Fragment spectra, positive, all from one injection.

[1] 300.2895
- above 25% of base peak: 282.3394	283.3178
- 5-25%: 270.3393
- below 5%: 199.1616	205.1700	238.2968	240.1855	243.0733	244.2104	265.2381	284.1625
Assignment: Composition C18H38NO2+; not identified further. Some main peaks are unassigned, so the spectrum may be mixed. It comes off at 29.9 min.

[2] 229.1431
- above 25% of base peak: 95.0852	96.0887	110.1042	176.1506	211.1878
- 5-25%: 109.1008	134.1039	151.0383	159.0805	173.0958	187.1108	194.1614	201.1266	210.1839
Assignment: Best ion formula, uncertain: C12H21O4+. This spectrum alone may not be enough to confirm it. It comes off at 30.1 min.

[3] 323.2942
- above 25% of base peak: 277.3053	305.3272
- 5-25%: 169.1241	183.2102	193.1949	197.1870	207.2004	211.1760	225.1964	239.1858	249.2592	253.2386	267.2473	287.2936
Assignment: Composition C21H39O2+; not identified further. This scan alone may not settle the call. Some main peaks are unassigned, so the spectrum may be mixed. It comes off at 30.2 min.

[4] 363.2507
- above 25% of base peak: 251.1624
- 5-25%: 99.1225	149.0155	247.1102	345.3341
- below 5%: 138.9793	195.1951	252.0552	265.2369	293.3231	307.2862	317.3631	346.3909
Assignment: [M+Na]+ of C20H36O4, probably Bis(2-ethylhexyl), CCCCC(CC)COC(=O)C=CC(=O)OCC(CC)CCCC. Likely class: Fatty Acyls. This scan alone may not settle the call. It comes off at 30.2 min.
Candidates for C20H36O4 [M+Na]+, with the chance of each: Bis(2-ethylhexyl), CCCCC(CC)COC(=O)C=CC(=O)OCC(CC)CCCC, p=71% | 2-Butenedioic acid (2Z)-, dioctyl ester, CCCCCCCCOC(=O)C=CC(=O)OCCCCCCCC, p=6% | bis(6-methylheptyl) (Z)-but-2-enedioate, CC(C)CCCCCOC(=O)C=CC(=O)OCCCCCC(C)C, p=3% | none of these, p=20%

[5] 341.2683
- above 25% of base peak: 95.0854 [C7H11+]	97.1010 [C7H13+]	109.1009 [C8H13+]	324.3254
- 5-25%: 111.1167 [C8H15+]	123.1165 [C9H15+]	137.1319 [C10H17+]	151.1481 [C11H19+]	169.1582 [C11H21O+]	282.3143	295.3000	300.2591	312.3231	325.9855
Assignment: Best ion formula, uncertain: C20H37O4+. It comes off at 30.2 min.

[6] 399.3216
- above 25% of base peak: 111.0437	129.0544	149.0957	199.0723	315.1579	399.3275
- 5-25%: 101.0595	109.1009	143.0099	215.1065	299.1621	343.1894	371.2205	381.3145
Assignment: Low-mass fragments fit 109.1009 C8H13+. It comes off at 30.2 min.

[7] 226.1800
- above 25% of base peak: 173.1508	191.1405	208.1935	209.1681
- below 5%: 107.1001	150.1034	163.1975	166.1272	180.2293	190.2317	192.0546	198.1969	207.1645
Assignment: Composition C13H24NO2+; not identified further. This scan alone may not settle the call. Some main peaks are unassigned, so the spectrum may be mixed. It comes off at 30.3 min.

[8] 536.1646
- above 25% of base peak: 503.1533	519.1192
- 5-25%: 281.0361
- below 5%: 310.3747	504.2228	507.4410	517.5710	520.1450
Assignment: Reads as siloxane background ion. This scan alone may not settle the call. It comes off at 30.5 min.

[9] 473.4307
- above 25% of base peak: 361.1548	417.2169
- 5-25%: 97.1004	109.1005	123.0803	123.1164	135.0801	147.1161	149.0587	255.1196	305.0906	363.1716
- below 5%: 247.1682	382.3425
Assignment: Low-mass fragments fit 147.1161 C11H15+, 123.1164 C9H15+, 109.1005 C8H13+, 97.1004 C7H13+. It comes off at 30.5 min.

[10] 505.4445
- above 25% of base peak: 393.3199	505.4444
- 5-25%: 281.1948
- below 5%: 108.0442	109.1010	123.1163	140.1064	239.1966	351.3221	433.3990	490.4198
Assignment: Candidate ion formulas, none certain: C29H61O6+ 0.42. It comes off at 30.6 min.

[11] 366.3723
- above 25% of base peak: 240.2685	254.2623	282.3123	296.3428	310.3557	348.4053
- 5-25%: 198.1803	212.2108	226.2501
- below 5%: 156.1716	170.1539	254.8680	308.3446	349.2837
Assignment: Best ion formula, uncertain: C24H48NO+. This scan alone may not settle the call. Some main peaks are unassigned, so the spectrum may be mixed. It comes off at 30.6 min.

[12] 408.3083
- above 25% of base peak: 95.0853 [C7H11+]	97.1010 [C7H13+]	109.1010 [C8H13+]	111.1169 [C8H15+]	123.1164 [C9H15+]	124.1198	135.1157 [C10H15+]	137.1322 [C10H17+]	151.1473 [C11H19+]	268.2620 [C17H34NO+]	390.3356
- 5-25%: 107.0850 [C8H11+]	352.2391	390.3888
Assignment: Best ion formula, uncertain: C24H42NO4+. It comes off at 30.7 min.

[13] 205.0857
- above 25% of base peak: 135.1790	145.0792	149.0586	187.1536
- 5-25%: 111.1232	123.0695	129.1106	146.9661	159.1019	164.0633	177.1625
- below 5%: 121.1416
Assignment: Composition C12H13O3+; not identified further. This scan alone may not settle the call. Some main peaks are unassigned, so the spectrum may be mixed. It comes off at 30.7 min.

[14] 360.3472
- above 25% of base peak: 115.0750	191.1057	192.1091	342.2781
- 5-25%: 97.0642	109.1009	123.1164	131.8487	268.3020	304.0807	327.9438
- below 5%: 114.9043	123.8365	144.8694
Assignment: Low-mass fragments fit 123.1164 C9H15+, 109.1009 C8H13+. It comes off at 30.9 min.

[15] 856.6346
- above 25% of base peak: 199.1685 [C12H23O2+]	227.1997 [C14H27O2+]
- below 5%: 95.0854	184.0727	465.2334	485.2023	769.4722
Assignment: Likely CCCCCCCCCCCC(=O)OCCOCCOCCOCCOCCOCCOCCOCCOCCOCCOCCOC(=O)CCCCCCCCC or a close isomer (C44H86O14, [M+NH4]+). This scan alone may not settle the call. It comes off at 30.9 min.
Candidates for C44H86O14 [M+NH4]+, with the chance of each: CCCCCCCCCCCC(=O)OCCOCCOCCOCCOCCOCCOCCOCCOCCOCCOCCOC(=O)CCCCCCCCC, p=72% | none of these, p=28%

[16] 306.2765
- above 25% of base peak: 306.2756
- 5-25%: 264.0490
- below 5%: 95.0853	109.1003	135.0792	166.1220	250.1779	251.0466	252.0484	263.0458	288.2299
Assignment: Low-mass fragments fit 109.1003 C8H13+, 95.0853 C7H11+. It comes off at 31.3 min.

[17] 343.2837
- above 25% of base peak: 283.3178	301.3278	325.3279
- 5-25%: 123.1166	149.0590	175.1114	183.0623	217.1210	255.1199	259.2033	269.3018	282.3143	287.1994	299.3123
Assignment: Low-mass fragments fit 123.1166 C9H15+. It comes off at 31.6 min.

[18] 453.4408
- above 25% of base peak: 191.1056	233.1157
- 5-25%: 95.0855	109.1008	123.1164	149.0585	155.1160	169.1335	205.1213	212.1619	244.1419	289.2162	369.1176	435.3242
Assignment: Low-mass fragments fit 123.1164 C9H15+, 109.1008 C8H13+, 95.0855 C7H11+. It comes off at 31.6 min.

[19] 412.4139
- above 25% of base peak: 412.4133 [precursor]
- 5-25%: 95.0853 [C7H11+]	97.1012 [C7H13+]	109.1008 [C8H13+]	113.0958 [C7H13O+]	123.1164 [C9H15+]	140.1428 [C9H18N+]	141.1454	169.1696	226.1489	301.1402	310.3461 [C21H44N+]	366.3703 [C24H48NO+ (loss of C2H6O)]	394.3692
Assignment: Best ion formula, uncertain: C26H54NO2+. This scan alone may not settle the call. It comes off at 31.7 min.

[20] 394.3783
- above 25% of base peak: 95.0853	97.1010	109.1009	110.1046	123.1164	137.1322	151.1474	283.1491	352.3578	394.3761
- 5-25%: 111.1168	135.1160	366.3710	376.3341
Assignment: Candidate ion formulas, none certain: C24H48N3O+ 0.23. Low-mass fragments fit 151.1474 C11H19+, 137.1322 C10H17+, 135.1160 C10H15+, 123.1164 C9H15+, 111.1168 C8H15+, 109.1009 C8H13+, 97.1010 C7H13+, 95.0853 C7H11+. It comes off at 31.7 min.

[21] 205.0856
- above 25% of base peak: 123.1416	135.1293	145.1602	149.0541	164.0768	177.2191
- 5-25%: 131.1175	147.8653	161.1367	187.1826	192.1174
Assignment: Composition C12H13O3+; not identified further. This scan alone may not settle the call. Some main peaks are unassigned, so the spectrum may be mixed. It comes off at 31.9 min.

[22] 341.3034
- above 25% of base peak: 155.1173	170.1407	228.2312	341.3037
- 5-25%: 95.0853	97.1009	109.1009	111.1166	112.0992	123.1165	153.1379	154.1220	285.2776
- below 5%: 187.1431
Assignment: Best ion formula, uncertain: C21H41O3+. It comes off at 32.4 min.

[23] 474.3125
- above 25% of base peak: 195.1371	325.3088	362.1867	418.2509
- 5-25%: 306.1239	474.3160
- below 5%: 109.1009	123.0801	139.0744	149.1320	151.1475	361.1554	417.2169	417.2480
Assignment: Candidate ion formulas, none certain: C28H45NO3P+ 0.10. Losses from the precursor: C4H8 to 418.2509. It comes off at 32.6 min.

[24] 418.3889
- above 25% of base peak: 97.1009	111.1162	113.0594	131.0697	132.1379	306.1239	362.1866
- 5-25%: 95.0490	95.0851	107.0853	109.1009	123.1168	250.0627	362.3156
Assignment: Low-mass fragments fit 132.1379 C7H18NO+, 123.1168 C9H15+, 111.1162 C8H15+, 109.1009 C8H13+, 107.0853 C8H11+, 97.1009 C7H13+, 95.0851 C7H11+. It comes off at 32.8 min.

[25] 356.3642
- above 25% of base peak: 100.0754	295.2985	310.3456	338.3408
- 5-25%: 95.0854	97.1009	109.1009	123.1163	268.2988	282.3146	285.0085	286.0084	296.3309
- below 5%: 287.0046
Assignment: Low-mass fragments fit 123.1163 C9H15+, 109.1009 C8H13+, 97.1009 C7H13+, 95.0854 C7H11+. It comes off at 32.9 min.

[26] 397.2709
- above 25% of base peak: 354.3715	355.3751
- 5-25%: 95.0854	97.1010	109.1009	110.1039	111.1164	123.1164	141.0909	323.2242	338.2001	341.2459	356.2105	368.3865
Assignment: Low-mass fragments fit 123.1164 C9H15+, 111.1164 C8H15+, 109.1009 C8H13+, 97.1010 C7H13+, 95.0854 C7H11+. It comes off at 33.1 min.

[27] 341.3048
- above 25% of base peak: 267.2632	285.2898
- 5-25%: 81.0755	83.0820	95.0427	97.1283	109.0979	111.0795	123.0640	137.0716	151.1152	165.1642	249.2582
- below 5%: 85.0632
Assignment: Composition C21H41O3+; not identified further. This scan alone may not settle the call. It comes off at 33.4 min.

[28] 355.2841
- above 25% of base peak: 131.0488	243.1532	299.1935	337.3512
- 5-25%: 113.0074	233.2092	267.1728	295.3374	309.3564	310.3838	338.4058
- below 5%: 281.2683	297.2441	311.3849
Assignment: Best ion formula, uncertain: C21H39O4+. Some main peaks are unassigned, so the spectrum may be mixed. It comes off at 33.5 min.

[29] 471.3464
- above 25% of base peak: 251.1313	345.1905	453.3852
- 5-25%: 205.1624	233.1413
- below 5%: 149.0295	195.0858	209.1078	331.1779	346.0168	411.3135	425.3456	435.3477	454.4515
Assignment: Best ion formula, uncertain: C30H47O4+. Some main peaks are unassigned, so the spectrum may be mixed. It comes off at 33.5 min.

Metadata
Organism or sample type: Homo sapiens
Mass spectrometer: LTQ Orbitrap Velos
Run details: treatment: mock infection (control); material: primary lung fibroblasts; method: lipidomics LC-MS/MS, HSST3 column, positive mode; time: 0 h
Dataset: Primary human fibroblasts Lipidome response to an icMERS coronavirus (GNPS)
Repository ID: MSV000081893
